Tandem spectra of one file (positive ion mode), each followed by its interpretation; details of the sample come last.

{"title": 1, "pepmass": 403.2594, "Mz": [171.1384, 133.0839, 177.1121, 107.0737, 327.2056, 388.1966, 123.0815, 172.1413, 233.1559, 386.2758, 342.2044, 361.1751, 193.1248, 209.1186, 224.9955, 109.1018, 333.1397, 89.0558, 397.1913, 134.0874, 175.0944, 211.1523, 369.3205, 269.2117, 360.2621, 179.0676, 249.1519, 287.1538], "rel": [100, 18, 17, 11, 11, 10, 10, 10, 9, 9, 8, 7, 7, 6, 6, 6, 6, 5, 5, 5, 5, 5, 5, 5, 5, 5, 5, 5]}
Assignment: Best ion formula, uncertain: C23H35N2O4+. Confidence 0.60. Observed at 5.1 min.
Chance of each structure for C23H34N2O4 [M+H]+: 0.19 COCCOC1CCC(C)(N2CCC(n3c(=O)oc4ccc(C)cc43)CC2)CC1 | 0.81 not listed
Peak formulas, by exact mass: 342.2044 = C21H28NO3+ (loss of C2H7NO) | 327.2056 = C20H27N2O2+ (loss of C3H8O2) | 287.1538 = C20H19N2+ | 269.2117 = C16H29O3+ | 209.1186 = C12H17O3+ | 171.1384 = C10H19O2+ | 123.0815 = C8H11O+ | 109.1018 = C8H13+

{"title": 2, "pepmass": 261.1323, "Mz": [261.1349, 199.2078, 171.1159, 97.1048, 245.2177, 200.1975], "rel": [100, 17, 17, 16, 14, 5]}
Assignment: Best ion formula, uncertain: C12H21O6+. This scan alone may not settle the call. Observed at 9.2 min.

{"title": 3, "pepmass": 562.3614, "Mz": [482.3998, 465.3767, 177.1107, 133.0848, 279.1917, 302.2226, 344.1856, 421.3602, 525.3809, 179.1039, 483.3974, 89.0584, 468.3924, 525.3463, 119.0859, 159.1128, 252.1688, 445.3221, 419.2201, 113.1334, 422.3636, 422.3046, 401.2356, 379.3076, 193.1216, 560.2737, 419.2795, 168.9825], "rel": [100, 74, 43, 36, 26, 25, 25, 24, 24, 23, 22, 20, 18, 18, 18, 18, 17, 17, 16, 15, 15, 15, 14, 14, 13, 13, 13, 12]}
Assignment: Fragments with one fitting formula: 119.0859 C9H11+, 113.1334 C8H17+, 89.0584 C4H9O2+. No confident formula. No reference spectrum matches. Observed at 6.5 min.

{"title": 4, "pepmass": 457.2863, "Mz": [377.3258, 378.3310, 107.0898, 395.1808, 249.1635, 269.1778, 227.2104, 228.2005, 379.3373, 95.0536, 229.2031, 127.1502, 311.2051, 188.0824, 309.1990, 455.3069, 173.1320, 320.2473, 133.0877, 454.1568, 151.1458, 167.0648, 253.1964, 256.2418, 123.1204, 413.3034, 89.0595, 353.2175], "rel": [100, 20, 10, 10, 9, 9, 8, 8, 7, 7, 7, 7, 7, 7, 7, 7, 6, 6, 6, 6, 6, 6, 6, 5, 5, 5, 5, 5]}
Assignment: Tentatively CCCCCCCCCCCCCOCCOCCOCCOCCOS(=O)(=O)O or a related isomer (C21H44O8S, [M+H]+). This scan alone may not settle the call. Confidence 0.64. Observed at 6.2 min.
Chance of each structure for C21H44O8S [M+H]+: 0.64 CCCCCCCCCCCCCOCCOCCOCCOCCOS(=O)(=O)O | 0.36 not listed
Peak formulas, by exact mass: 377.3258 = C21H45O5+ (loss of SO3) | 353.2175 = C16H33O8+ | 249.1635 = C19H21+ | 173.1320 = C13H17+ | 89.0595 = C4H9O2+

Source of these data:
Organism: Homo sapiens
Instrument: maXis
Study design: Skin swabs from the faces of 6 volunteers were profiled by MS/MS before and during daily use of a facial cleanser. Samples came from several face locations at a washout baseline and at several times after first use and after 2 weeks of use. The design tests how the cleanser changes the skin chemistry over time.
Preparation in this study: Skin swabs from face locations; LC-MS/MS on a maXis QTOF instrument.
Sample: material: facial skin swab; treatment: Colgate facial cleanser; time: day 1, 24 hours after first use
Data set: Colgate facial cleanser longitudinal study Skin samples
